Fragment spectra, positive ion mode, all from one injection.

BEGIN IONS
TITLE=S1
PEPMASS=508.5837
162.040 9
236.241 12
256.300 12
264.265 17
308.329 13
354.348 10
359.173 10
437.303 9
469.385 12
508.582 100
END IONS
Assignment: Tentative composition C35H74N+. A better scan would help confirm this. RT = 11.4 min

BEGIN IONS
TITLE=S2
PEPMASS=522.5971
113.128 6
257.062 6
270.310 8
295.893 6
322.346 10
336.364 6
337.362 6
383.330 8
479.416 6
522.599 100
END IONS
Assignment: Tentative composition C36H76N+. RT = 11.8 min

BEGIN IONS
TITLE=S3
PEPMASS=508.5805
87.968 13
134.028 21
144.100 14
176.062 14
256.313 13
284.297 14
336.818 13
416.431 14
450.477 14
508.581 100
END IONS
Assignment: Tentative composition C35H74N+. A better scan would help confirm this. Much of the strong signal is not assigned to this ion. RT = 12.2 min

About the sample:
Study organism: Homo sapiens
Acquired on: maXis
Preparation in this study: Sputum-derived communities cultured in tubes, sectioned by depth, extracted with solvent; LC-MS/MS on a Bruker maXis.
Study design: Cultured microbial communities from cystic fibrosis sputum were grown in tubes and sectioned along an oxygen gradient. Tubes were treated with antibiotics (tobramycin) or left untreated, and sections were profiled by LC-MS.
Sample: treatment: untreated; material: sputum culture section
Dataset: 3D WinCF Tubes
